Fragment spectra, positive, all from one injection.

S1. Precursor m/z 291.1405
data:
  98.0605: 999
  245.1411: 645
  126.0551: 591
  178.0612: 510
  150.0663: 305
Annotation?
Not annotated. Elutes at 230 s.

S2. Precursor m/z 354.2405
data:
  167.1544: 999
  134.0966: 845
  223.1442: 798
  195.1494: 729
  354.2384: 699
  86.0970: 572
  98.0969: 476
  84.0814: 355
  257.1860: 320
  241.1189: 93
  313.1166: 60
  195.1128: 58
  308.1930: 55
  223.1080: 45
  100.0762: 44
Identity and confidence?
C18H32N3O4+; most likely C18H31N3O4 as [M+H]+. No structure assigned. Class: Carboxylic acids and derivatives. Estimated probability 0.88. Elutes at 231 s.
Annotated peaks: 354.2384 = C18H32N3O4+ precursor; 257.1860 = C13H25N2O3+ (C5H7NO lost); 241.1189 = C11H17N2O4+; 223.1442 = C12H19N2O2+; 223.1080 = C11H15N2O3+; 195.1494 = C11H19N2O+; 195.1128 = C10H15N2O2+; 167.1544 = C10H19N2+; 134.0966 = C9H12N+; 100.0762 = C5H10NO+; 98.0969 = C6H12N+; 86.0970 = C5H12N+; 84.0814 = C5H10N+

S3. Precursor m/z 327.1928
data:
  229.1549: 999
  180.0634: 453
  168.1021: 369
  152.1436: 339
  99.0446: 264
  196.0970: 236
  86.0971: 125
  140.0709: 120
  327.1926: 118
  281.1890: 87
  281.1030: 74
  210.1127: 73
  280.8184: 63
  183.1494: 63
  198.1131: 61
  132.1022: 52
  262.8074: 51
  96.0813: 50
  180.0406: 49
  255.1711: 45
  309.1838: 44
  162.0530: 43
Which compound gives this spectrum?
Tentative composition C16H27N2O5+. Estimated probability 0.69. Elutes at 232 s.
Annotated peaks: 327.1926 = C16H27N2O5+ precursor; 255.1711 = C13H23N2O3+ (C3H4O2 lost); 229.1549 = C11H21N2O3+ (C5H6O2 lost); 210.1127 = C11H16NO3+; 198.1131 = C10H16NO3+; 196.0970 = C10H14NO3+; 183.1494 = C10H19N2O+; 168.1021 = C9H14NO2+; 152.1436 = C10H18N+; 140.0709 = C7H10NO2+; 132.1022 = C6H14NO2+; 99.0446 = C5H7O2+; 96.0813 = C6H10N+; 86.0971 = C5H12N+

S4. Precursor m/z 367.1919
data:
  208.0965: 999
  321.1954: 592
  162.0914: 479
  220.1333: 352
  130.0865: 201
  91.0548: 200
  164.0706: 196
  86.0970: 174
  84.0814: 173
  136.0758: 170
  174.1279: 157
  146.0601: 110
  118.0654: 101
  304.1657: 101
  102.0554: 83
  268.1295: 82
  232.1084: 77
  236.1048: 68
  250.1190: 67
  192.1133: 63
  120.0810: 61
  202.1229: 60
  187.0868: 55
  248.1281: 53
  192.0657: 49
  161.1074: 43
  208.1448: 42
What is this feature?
Fragments with one fitting formula: 174.1279 C12H16N+, 136.0758 C8H10NO+, 130.0865 C6H12NO2+, 120.0810 C8H10N+, 118.0654 C8H8N+, 102.0554 C4H8NO2+, 91.0548 C7H7+, 86.0970 C5H12N+, 84.0814 C5H10N+. Often a marker: 136.0758 (tyrosine immonium), 91.0548 (benzyl or tropylium), 86.0970 (leucine or isoleucine immonium); isomers are possible. Elutes at 233 s.

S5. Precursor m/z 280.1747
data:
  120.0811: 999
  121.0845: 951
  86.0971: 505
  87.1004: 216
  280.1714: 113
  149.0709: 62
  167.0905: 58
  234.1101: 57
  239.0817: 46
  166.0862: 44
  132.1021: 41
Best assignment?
Fragments with one fitting formula: 120.0811 C8H10N+, 86.0971 C5H12N+. Often a marker: 120.0811 (phenylalanine immonium), 86.0971 (leucine or isoleucine immonium); isomers are possible. Elutes at 233 s.

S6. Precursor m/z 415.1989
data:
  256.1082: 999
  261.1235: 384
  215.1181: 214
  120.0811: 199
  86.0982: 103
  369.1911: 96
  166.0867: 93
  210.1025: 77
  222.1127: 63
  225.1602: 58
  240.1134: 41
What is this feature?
C21H27N4O5+; most likely C21H26N4O5 as [M+H]+. No structure assigned. This scan alone may not settle the call. Estimated probability 0.81. Elutes at 233 s.
Annotated peaks: 369.1911 = C20H25N4O3+ (CH2O2 lost); 261.1235 = C14H17N2O3+; 256.1082 = C14H14N3O2+; 240.1134 = C14H14N3O+; 225.1602 = C12H21N2O2+; 222.1127 = C12H16NO3+; 215.1181 = C13H15N2O+; 210.1025 = C13H12N3+; 166.0867 = C9H12NO2+; 120.0811 = C8H10N+

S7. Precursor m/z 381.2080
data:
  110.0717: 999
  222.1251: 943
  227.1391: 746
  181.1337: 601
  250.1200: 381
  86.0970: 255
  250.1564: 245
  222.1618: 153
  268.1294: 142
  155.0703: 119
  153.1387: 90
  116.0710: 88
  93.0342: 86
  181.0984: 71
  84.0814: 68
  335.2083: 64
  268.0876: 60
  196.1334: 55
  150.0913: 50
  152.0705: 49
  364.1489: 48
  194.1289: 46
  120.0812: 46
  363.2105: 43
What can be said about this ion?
Fragments with one fitting formula: 155.0703 C8H11O3+, 153.1387 C9H17N2+, 150.0913 C9H12NO+, 116.0710 C5H10NO2+, 110.0717 C5H8N3+, 93.0342 C6H5O+, 86.0970 C5H12N+, 84.0814 C5H10N+. Often a marker: 110.0717 (histidine immonium), 86.0970 (leucine or isoleucine immonium); isomers are possible. Elutes at 234 s.

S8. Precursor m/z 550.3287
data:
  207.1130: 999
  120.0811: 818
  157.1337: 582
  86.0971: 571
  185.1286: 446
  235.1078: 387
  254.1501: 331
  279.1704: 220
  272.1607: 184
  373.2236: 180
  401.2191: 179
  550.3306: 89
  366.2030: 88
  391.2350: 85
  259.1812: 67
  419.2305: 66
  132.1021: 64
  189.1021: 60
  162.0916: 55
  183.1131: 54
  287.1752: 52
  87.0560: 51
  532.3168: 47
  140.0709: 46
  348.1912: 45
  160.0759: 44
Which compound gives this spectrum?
Fragments with one fitting formula: 157.1337 C8H17N2O+, 132.1021 C6H14NO2+, 120.0811 C8H10N+, 87.0560 C3H7N2O+, 86.0971 C5H12N+. Often a marker: 120.0811 (phenylalanine immonium), 86.0971 (leucine or isoleucine immonium); isomers are possible. Ranked ion formulas (unconfirmed): C32H44N3O5+ (score 0.45, explains 93%). Elutes at 235 s.

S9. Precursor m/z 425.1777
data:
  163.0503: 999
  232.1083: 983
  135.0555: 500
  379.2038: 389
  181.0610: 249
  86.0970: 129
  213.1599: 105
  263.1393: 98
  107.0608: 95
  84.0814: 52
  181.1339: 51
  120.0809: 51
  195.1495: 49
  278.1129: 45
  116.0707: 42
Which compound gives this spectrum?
Fragments with one fitting formula: 120.0809 C8H10N+, 107.0608 C6H7N2+, 86.0970 C5H12N+, 84.0814 C5H10N+. Elutes at 235 s.

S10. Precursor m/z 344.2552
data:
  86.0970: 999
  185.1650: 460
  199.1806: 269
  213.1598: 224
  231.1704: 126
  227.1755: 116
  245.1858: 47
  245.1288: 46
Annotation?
[M+H]+ of C17H33N3O4; a weak lead is Val-Leu-Ile, CCC(C)C(NC(=O)C(CC(C)C)NC(=O)C(N)C(C)C)C(=O)O or something close to it. Estimated probability 0.51. Elutes at 235 s.
Annotated peaks: 245.1858 = C12H25N2O3+ (C5H9NO lost); 231.1704 = C11H23N2O3+; 227.1755 = C12H23N2O2+; 213.1598 = C11H21N2O2+; 199.1806 = C11H23N2O+; 185.1650 = C10H21N2O+; 86.0970 = C5H12N+

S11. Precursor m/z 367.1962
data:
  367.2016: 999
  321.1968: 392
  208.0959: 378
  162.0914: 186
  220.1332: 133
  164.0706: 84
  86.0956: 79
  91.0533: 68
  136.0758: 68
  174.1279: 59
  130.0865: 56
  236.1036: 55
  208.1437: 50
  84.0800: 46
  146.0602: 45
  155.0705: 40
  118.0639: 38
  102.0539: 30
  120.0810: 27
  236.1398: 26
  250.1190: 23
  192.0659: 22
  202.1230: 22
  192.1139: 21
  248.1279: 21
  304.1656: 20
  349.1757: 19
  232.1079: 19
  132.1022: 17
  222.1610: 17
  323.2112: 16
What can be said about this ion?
Fragments with one fitting formula: 174.1279 C12H16N+, 155.0705 C8H11O3+, 136.0758 C8H10NO+, 130.0865 C6H12NO2+, 120.0810 C8H10N+. Often a marker: 136.0758 (tyrosine immonium); isomers are possible. Elutes at 235 s.

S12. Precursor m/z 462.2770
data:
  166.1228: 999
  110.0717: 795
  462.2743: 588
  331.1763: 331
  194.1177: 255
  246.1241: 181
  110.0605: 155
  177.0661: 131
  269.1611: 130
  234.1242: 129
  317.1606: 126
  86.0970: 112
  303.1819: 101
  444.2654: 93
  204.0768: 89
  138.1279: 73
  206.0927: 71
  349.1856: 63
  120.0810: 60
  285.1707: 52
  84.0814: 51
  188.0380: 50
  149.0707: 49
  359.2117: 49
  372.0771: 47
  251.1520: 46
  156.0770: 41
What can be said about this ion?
Fragments with one fitting formula: 166.1228 C10H16NO+, 138.1279 C9H16N+, 120.0810 C8H10N+, 110.0717 C5H8N3+, 110.0605 C6H8NO+, 86.0970 C5H12N+, 84.0814 C5H10N+. Often a marker: 110.0717 (histidine immonium); isomers are possible. Elutes at 236 s.

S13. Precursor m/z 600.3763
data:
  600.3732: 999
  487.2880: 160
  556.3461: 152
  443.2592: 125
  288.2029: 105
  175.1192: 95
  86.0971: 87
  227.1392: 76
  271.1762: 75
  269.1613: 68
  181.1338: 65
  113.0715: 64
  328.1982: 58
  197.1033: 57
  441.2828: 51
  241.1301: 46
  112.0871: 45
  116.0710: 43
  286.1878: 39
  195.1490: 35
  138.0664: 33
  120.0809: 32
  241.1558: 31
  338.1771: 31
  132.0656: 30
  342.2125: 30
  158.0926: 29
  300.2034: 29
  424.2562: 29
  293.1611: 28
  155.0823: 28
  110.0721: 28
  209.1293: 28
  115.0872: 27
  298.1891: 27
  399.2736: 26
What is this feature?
Fragments with one fitting formula: 158.0926 C6H12N3O2+, 138.0664 C6H8N3O+, 132.0656 C5H10NO3+, 120.0809 C8H10N+, 116.0710 C5H10NO2+, 115.0872 C5H11N2O+, 113.0715 C5H9N2O+, 112.0871 C5H10N3+, 86.0971 C5H12N+. Often a marker: 120.0809 (phenylalanine immonium), 86.0971 (leucine or isoleucine immonium); isomers are possible. Elutes at 239 s.

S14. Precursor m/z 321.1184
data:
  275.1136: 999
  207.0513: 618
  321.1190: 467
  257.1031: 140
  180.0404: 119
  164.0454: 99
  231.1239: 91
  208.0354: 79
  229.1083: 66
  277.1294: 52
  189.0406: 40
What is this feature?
Tentative composition C14H17N4O5+. This scan alone may not settle the call. Estimated probability 0.63. Elutes at 239 s.
Annotated peaks: 321.1190 = C14H17N4O5+ precursor; 277.1294 = C13H17N4O3+ (CO2 lost); 275.1136 = C13H15N4O3+ (CH2O2 lost); 257.1031 = C13H13N4O2+ (CH2O2 + H2O lost); 231.1239 = C12H15N4O+ (C2H2O4 lost); 229.1083 = C12H13N4O+ (C2H4O4 lost); 208.0354 = C8H6N3O4+; 207.0513 = C8H7N4O3+; 189.0406 = C8H5N4O2+; 180.0404 = C7H6N3O3+; 164.0454 = C7H6N3O2+

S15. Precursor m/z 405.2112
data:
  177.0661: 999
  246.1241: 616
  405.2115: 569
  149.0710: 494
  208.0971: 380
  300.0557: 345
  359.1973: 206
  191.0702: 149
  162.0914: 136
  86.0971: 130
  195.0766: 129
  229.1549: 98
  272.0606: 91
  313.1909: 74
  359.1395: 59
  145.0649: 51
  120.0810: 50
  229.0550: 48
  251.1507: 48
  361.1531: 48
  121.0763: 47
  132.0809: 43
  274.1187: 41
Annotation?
Fragments with one fitting formula: 120.0810 C8H10N+, 86.0971 C5H12N+. Elutes at 239 s.

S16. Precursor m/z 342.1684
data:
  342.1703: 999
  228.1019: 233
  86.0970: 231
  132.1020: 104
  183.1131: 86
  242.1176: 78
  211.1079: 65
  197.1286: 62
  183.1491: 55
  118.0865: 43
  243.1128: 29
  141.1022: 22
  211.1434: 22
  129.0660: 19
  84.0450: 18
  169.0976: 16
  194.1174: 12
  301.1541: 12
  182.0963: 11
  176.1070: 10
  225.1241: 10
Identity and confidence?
Fragments with one fitting formula: 169.0976 C8H13N2O2+, 141.1022 C7H13N2O+, 132.1020 C6H14NO2+, 129.0660 C5H9N2O2+, 118.0865 C5H12NO2+, 86.0970 C5H12N+, 84.0450 C4H6NO+. Often a marker: 86.0970 (leucine or isoleucine immonium); isomers are possible. Elutes at 239 s.

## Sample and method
Source: Alteromonas
Acquired on: Q Exactive
Preparation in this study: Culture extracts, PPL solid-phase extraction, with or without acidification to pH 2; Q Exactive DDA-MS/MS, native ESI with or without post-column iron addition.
Sample metadata: extract: PPL SPE, not acidified; method: native ESI with post-column iron addition; medium: iron-supplemented medium; genotype: wild type
Data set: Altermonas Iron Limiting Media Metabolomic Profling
Tags: Altermonas, Petrobactin, Siderophores, Metabolomics
